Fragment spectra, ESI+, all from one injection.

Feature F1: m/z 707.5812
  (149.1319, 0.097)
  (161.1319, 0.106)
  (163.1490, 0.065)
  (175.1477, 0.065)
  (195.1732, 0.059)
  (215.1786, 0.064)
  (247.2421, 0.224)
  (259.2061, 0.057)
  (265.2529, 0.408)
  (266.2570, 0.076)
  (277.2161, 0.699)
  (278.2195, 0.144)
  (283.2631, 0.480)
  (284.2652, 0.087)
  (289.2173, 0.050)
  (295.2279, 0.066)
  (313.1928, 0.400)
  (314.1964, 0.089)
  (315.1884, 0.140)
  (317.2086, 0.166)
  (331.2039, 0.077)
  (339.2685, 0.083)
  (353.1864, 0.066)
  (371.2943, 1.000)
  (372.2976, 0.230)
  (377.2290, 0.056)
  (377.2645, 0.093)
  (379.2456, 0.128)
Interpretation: Tentative composition C43H79O7+. Confidence 0.59. RT 178 s.
Assigned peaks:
379.2456 = C22H35O5+
371.2943 = C25H39O2+
339.2685 = C24H35O+
331.2039 = C24H27O+
283.2631 = C18H35O2+
265.2529 = C18H33O+
259.2061 = C18H27O+
247.2421 = C18H31+
215.1786 = C16H23+
195.1732 = C13H23O+

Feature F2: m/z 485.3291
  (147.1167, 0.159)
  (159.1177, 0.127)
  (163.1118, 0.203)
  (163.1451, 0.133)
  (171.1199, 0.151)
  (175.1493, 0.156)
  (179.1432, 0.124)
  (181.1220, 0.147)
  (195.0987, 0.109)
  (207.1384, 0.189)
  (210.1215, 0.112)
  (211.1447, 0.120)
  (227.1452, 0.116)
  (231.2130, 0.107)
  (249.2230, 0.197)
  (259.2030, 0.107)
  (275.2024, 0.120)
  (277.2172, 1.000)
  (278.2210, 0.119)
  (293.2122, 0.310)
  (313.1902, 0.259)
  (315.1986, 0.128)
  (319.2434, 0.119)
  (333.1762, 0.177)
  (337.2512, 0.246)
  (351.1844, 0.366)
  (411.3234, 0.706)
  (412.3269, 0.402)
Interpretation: Not annotated. RT 181 s.

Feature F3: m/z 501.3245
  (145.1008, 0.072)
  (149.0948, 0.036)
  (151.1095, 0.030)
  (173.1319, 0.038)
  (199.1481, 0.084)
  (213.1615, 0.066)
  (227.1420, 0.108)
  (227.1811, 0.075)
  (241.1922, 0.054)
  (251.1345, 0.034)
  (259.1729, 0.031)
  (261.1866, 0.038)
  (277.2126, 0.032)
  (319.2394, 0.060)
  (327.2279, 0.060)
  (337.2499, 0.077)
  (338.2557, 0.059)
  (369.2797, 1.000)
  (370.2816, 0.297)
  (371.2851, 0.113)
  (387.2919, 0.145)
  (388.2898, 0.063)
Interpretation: Mass differences fit C5H8O4 to 369.2797. RT 67 s.

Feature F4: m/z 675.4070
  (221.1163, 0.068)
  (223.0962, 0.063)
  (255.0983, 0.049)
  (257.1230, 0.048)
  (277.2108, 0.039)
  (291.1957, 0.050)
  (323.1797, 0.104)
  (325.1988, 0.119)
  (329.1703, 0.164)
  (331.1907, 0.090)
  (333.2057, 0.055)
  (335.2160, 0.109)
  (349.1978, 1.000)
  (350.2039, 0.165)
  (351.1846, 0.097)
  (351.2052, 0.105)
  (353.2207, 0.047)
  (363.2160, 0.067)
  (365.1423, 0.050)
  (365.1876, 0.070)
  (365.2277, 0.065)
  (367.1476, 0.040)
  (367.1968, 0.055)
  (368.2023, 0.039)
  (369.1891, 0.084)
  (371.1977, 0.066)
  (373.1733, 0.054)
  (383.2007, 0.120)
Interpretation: Tentative composition C36H60NaO10+. Confidence 0.73. RT 78 s.
Assigned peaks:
367.1968 = C16H31O9+
365.2277 = C19H34NaO5+
363.2160 = C21H31O5+
349.1978 = C18H30NaO5+
333.2057 = C20H29O4+
331.1907 = C20H27O4+
329.1703 = C18H26NaO4+
323.1797 = C25H23+
291.1957 = C18H27O3+
257.1230 = C9H21O8+
255.0983 = C14H16NaO3+
223.0962 = C12H15O4+
221.1163 = C13H17O3+

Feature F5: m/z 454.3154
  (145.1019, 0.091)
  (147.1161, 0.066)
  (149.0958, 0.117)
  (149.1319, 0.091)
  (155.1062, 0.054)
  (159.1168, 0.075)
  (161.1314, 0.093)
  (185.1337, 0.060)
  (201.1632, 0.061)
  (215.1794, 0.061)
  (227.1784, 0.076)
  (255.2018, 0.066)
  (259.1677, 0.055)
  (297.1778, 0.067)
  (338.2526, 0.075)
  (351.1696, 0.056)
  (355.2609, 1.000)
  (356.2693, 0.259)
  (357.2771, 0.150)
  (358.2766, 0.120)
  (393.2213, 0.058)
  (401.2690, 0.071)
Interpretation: Tentative composition C25H44NO6+. A better scan would help confirm this. Confidence 0.72. RT 99 s.
Assigned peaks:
401.2690 = C25H37O4+ loss of 2 H2O + NH3
357.2771 = C24H37O2+ loss of CH7NO4
356.2693 = C24H36O2+•
355.2609 = C24H35O2+ loss of CH9NO4
338.2526 = C16H36NO6+
227.1784 = C17H23+
215.1794 = C16H23+
201.1632 = C15H21+
155.1062 = C9H15O2+
149.0958 = C10H13O+

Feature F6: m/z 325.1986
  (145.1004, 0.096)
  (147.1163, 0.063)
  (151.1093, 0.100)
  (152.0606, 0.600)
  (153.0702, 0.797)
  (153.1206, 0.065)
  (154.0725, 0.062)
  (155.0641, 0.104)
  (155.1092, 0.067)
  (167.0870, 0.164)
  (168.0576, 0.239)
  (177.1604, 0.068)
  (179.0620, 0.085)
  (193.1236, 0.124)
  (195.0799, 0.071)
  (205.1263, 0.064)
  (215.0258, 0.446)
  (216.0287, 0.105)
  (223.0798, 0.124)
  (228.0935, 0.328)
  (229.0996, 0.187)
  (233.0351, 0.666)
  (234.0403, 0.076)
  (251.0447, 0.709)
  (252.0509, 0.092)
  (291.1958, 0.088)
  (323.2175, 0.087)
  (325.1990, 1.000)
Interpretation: By mass alone: 153.0702 C12H9+. RT 144 s.

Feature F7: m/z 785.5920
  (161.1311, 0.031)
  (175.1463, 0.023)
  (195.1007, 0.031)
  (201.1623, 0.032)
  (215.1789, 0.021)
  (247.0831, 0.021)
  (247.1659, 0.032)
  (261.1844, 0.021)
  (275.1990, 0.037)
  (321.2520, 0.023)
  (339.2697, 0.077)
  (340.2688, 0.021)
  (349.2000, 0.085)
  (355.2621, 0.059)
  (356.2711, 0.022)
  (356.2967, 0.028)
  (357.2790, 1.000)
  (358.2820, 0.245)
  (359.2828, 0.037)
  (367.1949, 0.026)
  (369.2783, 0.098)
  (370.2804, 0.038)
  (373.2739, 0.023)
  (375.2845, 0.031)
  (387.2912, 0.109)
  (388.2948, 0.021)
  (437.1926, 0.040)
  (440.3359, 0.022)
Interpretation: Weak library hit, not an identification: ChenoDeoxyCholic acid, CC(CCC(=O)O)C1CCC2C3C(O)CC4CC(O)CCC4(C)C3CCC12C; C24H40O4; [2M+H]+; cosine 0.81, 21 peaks. RT 75 s.

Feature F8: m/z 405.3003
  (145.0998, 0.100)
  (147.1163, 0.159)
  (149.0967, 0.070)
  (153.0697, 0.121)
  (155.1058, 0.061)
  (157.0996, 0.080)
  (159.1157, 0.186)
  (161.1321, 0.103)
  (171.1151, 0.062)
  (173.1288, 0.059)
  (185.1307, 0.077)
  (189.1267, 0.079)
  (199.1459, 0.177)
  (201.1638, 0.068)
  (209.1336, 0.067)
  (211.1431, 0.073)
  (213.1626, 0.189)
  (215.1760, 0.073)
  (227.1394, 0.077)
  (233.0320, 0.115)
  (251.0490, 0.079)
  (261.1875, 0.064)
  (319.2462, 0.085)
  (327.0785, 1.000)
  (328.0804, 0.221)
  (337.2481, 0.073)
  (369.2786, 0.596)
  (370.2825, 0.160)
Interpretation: Tentative composition C25H41O4+. Much of the strong signal is not assigned to this ion. RT 114 s.

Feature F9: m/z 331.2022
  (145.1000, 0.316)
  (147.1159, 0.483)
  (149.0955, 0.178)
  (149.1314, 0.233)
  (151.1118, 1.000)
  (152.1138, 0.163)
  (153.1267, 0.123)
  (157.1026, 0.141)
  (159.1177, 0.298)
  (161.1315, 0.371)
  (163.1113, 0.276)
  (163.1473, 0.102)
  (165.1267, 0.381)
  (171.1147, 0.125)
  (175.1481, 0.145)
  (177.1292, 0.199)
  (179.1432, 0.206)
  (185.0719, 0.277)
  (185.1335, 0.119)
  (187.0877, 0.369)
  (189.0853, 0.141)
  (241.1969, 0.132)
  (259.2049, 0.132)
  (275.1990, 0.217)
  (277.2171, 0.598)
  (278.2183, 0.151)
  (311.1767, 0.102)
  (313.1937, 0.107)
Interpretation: Unknown. RT 171 s.

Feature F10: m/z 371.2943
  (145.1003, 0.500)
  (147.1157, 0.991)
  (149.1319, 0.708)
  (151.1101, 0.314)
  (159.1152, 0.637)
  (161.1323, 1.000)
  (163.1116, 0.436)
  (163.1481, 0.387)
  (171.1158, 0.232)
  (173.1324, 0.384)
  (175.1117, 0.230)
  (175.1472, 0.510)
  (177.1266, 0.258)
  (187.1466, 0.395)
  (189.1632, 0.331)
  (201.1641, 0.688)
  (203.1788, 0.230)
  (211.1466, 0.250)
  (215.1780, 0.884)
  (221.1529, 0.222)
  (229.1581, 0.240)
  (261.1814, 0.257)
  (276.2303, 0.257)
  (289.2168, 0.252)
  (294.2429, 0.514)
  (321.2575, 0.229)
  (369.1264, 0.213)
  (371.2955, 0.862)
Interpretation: Likely formula C25H42O4 ([M+H-2H2O]+, ion C25H39O2+). Likely class: Steroids and steroid derivatives. Confidence 0.81. RT 177 s.
Assigned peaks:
371.2955 = C25H39O2+ precursor
321.2575 = C24H33+ loss of CH6O2
289.2168 = C19H29O2+ loss of C6H10
229.1581 = C16H21O+
221.1529 = C14H21O2+
203.1788 = C15H23+
201.1641 = C15H21+
189.1632 = C14H21+
177.1266 = C12H17O+
175.1117 = C12H15O+
173.1324 = C13H17+
171.1158 = C13H15+

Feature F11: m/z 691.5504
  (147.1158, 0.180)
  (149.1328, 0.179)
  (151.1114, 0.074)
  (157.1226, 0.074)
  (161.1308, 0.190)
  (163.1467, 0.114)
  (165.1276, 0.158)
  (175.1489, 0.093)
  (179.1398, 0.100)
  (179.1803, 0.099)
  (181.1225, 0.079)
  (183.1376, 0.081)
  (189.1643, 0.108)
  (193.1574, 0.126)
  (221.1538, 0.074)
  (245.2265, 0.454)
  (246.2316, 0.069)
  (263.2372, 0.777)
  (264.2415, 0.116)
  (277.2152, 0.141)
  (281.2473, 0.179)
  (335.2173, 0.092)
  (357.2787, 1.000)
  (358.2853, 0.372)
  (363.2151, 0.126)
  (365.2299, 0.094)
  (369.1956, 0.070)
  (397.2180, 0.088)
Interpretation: Tentative composition C42H75O7+. A better scan would help confirm this. Confidence 0.80. RT 107 s.
Assigned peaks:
365.2299 = C21H33O5+
363.2151 = C21H31O5+
358.2853 = C24H38O2+•
357.2787 = C24H37O2+
281.2473 = C18H33O2+
263.2372 = C18H31O+
245.2265 = C18H29+
221.1538 = C14H21O2+
193.1574 = C13H21O+
189.1643 = C14H21+
183.1376 = C11H19O2+
181.1225 = C11H17O2+
157.1226 = C9H17O2+

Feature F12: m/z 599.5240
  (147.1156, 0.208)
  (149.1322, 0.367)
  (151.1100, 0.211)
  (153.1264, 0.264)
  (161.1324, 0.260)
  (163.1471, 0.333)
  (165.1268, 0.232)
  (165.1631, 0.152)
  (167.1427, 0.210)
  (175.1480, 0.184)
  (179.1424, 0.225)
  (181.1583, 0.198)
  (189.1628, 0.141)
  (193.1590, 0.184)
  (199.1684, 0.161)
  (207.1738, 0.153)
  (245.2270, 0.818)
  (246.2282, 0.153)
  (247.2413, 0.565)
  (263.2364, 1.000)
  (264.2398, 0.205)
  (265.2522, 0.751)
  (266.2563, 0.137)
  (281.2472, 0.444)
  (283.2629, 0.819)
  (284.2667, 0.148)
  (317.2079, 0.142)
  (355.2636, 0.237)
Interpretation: Tentative composition C36H71O6+. Confidence 0.59. RT 160 s.
Possible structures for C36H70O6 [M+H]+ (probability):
4% 12-hydroxy-2-(12-hydroxyoctadecanoyloxy)octadecanoic acid, CCCCCCC(O)CCCCCCCCCCC(=O)OC(CCCCCCCCCC(O)CCCCCC)C(=O)O
3% CCCCCCC(O)CCCCCCCCCCC(=O)OC(CCCCCC)CCC(O)CCCCCCCC(=O)O (in silico)
3% CCCCCCC(CCCCCCCCCCC(=O)O)OC(=O)CCCCCCCCCCC(O)CCCCCCO (in silico)
90% something else
Assigned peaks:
283.2629 = C18H35O2+
281.2472 = C18H33O2+
265.2522 = C18H33O+
263.2364 = C18H31O+
247.2413 = C18H31+
245.2270 = C18H29+
207.1738 = C14H23O+
199.1684 = C12H23O2+
193.1590 = C13H21O+
189.1628 = C14H21+
181.1583 = C12H21O+
179.1424 = C12H19O+
167.1427 = C11H19O+
165.1631 = C12H21+

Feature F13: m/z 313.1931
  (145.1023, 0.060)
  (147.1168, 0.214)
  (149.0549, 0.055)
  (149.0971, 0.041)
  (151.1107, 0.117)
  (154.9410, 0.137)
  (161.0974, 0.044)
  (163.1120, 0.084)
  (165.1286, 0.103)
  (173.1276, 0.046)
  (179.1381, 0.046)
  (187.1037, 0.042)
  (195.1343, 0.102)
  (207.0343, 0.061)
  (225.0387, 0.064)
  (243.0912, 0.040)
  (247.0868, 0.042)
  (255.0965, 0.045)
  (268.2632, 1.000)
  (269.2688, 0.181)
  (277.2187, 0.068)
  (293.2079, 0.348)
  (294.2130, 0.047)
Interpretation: No annotation. RT 124 s.

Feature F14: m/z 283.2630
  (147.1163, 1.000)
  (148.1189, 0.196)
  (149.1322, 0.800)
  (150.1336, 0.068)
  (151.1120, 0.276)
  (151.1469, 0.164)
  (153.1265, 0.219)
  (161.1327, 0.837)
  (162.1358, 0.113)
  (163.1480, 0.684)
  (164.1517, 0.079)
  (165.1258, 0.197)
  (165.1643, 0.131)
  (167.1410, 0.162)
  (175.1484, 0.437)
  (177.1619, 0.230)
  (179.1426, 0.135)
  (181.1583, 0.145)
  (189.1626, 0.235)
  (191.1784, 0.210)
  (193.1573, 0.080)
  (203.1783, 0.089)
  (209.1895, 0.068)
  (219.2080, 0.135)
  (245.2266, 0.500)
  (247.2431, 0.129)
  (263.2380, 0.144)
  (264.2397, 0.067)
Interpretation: Likely formula C18H34O2 ([M+H]+, ion C18H35O2+). Much of the strong signal is not assigned to this ion. RT 164 s.

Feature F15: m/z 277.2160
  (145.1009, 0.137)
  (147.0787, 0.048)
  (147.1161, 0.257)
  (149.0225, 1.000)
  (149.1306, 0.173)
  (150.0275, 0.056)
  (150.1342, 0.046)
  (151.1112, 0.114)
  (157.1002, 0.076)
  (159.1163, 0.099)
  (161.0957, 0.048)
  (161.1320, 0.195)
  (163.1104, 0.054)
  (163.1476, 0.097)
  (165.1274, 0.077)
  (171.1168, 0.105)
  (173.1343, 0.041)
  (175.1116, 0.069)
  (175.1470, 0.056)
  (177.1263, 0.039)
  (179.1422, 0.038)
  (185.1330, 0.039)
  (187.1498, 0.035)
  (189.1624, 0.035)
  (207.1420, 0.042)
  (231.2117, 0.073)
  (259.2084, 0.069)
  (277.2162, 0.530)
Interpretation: Tentative composition C18H29O2+. Much of the strong signal is not assigned to this ion. RT 179 s.

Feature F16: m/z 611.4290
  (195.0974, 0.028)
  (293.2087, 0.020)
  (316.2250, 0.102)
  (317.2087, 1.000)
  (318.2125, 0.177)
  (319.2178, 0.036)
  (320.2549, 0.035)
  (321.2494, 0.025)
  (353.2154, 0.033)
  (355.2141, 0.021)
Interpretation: Tentative composition C36H60NaO6+. Confidence 0.72. RT 128 s.
Assigned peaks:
317.2087 = C18H30NaO3+

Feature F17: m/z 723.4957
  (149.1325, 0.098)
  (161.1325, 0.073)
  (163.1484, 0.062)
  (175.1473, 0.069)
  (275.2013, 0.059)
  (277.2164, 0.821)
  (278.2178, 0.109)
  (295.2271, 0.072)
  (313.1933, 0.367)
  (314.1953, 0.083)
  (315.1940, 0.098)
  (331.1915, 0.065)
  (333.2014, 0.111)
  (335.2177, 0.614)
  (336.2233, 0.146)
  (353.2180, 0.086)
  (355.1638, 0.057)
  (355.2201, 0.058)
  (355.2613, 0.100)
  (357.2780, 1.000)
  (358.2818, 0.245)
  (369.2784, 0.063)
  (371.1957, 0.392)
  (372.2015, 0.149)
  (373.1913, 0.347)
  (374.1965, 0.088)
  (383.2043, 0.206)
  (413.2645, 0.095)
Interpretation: No confident match or formula. RT 86 s.

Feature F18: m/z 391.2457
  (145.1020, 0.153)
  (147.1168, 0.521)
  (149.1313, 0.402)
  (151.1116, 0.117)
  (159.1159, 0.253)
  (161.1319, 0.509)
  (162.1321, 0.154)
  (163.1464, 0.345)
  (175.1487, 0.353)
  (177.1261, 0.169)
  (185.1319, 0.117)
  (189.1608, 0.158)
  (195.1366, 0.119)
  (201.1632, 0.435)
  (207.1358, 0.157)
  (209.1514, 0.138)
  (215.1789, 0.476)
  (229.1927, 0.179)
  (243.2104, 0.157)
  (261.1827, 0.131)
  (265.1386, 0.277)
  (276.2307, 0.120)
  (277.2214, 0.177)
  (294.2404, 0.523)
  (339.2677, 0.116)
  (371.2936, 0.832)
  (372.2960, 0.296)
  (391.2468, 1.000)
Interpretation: Tentative composition C21H36NaO5+. Confidence 0.73. RT 177 s.
Possible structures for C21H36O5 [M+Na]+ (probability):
10% Beta-Cortol, CC12CCC(O)CC1CCC1C2C(O)CC2(C)C1CCC2(O)C(O)CO
90% something else
Assigned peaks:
391.2468 = C21H36NaO5+ precursor
261.1827 = C15H26NaO2+
243.2104 = C18H27+
215.1789 = C16H23+
209.1514 = C11H22NaO2+
207.1358 = C11H20NaO2+
201.1632 = C15H21+
195.1366 = C12H19O2+
185.1319 = C14H17+
177.1261 = C12H17O+

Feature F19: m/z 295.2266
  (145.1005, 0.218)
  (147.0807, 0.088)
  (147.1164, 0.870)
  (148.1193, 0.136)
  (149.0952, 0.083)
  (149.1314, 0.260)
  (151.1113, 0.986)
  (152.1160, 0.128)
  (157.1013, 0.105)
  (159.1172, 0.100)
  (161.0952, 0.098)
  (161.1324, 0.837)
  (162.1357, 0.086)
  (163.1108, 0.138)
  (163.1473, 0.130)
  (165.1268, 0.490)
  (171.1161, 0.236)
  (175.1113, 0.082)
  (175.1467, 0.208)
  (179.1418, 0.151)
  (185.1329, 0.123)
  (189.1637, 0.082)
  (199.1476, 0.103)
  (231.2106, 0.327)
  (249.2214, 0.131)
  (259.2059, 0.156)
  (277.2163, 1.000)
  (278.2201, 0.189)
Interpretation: Likely formula C18H30O3 ([M+H]+, ion C18H31O3+). Confidence 0.87. RT 179 s.
Assigned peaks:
259.2059 = C18H27O+ loss of 2 H2O
249.2214 = C17H29O+ loss of CH2O2
231.2106 = C17H27+ loss of CH2O2 + H2O
199.1476 = C15H19+ loss of C3H12O3
189.1637 = C14H21+
179.1418 = C12H19O+
161.0952 = C11H13O+
157.1013 = C12H13+
149.0952 = C10H13O+
147.0807 = C10H11O+

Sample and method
MS platform: maXis
Preparation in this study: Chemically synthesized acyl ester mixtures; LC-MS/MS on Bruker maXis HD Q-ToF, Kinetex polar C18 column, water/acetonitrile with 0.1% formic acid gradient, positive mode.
Run type: standard
Material: synthetic acyl ester mixture with fatty acid C18:2
Method: LC-MS/MS, maXis Q-ToF, positive mode
Project: Synthetic mixtures of acyl esters
